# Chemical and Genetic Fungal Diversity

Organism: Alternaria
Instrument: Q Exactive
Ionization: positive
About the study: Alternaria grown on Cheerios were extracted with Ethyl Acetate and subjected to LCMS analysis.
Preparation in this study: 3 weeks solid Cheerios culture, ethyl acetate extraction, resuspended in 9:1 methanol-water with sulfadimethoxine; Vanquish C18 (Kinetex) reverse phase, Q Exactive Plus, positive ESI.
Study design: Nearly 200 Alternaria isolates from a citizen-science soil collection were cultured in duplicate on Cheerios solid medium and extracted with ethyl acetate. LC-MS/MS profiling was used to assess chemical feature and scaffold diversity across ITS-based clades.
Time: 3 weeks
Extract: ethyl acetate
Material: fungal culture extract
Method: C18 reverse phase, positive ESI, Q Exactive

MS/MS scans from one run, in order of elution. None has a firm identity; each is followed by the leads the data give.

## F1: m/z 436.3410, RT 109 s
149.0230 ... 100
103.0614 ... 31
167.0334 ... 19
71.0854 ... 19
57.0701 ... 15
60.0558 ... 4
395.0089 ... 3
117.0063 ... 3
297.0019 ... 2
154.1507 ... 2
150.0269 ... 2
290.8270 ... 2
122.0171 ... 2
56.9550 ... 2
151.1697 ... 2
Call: C26H46NO4+; most likely C26H42O4 as [M+NH4]+. No structure assigned. Class: Benzene and substituted derivatives. Confidence 0.82.
Assigned peaks: 167.0334 = C8H7O4+ | 149.0230 = C8H5O3+ | 71.0854 = C5H11+ | 57.0701 = C4H9+
Candidates for C26H42O4 [M+NH4]+, with the chance of each: Dinonyl phthalate, CCCCCCCCCOC(=O)c1ccccc1C(=O)OCCCCCCCCC 0.13 | Di(2,6-dimethyl-4-heptyl) phthalate, CC(C)CC(CC(C)C)OC(=O)c1ccccc1C(=O)OC(CC(C)C)CC(C)C 0.04 | other 0.83

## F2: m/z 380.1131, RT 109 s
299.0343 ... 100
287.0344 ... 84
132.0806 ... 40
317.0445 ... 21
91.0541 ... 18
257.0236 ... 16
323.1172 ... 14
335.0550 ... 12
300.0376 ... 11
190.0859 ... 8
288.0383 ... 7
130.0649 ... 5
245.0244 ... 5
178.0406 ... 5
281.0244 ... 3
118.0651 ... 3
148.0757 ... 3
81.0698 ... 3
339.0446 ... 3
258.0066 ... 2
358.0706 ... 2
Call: Ranked ion formulas (unconfirmed): C16H23NNaO6S+, score 0.10. Precursor loses C2H7N to 335.0550. By mass alone: 132.0806 C9H10N+, 91.0541 C7H7+. Often a marker: 91.0541 (benzyl or tropylium); isomers are possible.

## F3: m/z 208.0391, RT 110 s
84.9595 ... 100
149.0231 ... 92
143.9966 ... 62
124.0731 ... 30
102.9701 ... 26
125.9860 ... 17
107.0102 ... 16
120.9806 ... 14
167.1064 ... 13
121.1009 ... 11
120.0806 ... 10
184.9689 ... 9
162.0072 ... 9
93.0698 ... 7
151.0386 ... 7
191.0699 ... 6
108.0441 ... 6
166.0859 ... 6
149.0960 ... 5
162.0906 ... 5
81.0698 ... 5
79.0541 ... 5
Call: Unknown.

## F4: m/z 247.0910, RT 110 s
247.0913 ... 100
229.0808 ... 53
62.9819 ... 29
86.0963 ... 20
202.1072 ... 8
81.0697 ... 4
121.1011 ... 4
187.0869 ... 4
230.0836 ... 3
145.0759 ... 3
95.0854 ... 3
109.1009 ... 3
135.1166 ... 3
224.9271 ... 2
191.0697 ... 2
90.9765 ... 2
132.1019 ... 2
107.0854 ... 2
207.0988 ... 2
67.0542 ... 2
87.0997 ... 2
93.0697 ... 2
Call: Precursor loses H2O to 229.0808. By mass alone: 145.0759 C9H9N2+, 121.1011 C9H13+, 95.0854 C7H11+, 86.0963 C5H12N+, 81.0697 C6H9+. Often a marker: 86.0963 (leucine or isoleucine immonium); isomers are possible.

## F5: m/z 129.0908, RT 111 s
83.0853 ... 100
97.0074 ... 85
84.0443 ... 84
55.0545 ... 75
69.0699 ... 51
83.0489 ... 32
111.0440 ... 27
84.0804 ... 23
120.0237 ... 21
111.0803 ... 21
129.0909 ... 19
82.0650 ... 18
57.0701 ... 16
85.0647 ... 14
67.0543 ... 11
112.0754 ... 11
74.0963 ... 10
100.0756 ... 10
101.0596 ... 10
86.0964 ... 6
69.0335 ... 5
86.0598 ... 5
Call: Precursor loses H2O to 111.0803, CH2O2 to 83.0853, C2H6O to 83.0489, C2H4O2 to 69.0699. By mass alone: 111.0803 C7H11O+, 101.0596 C5H9O2+, 100.0756 C5H10NO+, 85.0647 C5H9O+, 84.0804 C5H10N+, 84.0443 C4H6NO+, 83.0853 C6H11+, 83.0489 C5H7O+, 82.0650 C5H8N+, 69.0699 C5H9+, 69.0335 C4H5O+, 67.0543 C5H7+, 57.0701 C4H9+, 55.0545 C4H7+. Often a marker: 84.0804 (lysine or pipecolate immonium), 84.0443 (glutamate or glutamine fragment); isomers are possible.

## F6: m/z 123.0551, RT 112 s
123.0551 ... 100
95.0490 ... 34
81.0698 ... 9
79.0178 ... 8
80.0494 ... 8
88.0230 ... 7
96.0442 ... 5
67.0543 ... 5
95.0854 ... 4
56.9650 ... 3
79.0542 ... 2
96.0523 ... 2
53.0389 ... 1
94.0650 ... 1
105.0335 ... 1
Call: Ion formula C6H7N2O+; adduct and structure open.

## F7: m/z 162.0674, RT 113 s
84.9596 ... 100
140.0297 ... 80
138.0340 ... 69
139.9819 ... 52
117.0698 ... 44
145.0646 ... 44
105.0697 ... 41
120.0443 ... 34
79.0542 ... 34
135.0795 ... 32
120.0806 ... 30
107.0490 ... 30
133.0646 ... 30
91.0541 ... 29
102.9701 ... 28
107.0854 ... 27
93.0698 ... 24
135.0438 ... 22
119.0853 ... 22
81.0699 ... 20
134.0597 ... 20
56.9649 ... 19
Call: By mass alone: 117.0698 C9H9+, 107.0490 C7H7O+, 105.0697 C8H9+, 93.0698 C7H9+, 91.0541 C7H7+, 81.0699 C6H9+, 79.0542 C6H7+. Often a marker: 91.0541 (benzyl or tropylium); isomers are possible.

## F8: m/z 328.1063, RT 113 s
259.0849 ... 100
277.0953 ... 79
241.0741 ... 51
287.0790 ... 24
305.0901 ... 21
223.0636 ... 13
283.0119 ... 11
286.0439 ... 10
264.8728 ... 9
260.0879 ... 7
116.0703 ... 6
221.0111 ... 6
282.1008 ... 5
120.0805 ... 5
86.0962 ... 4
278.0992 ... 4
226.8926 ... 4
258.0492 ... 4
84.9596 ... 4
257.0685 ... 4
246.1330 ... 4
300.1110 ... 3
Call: By mass alone: 120.0805 C8H10N+, 116.0703 C5H10NO2+.
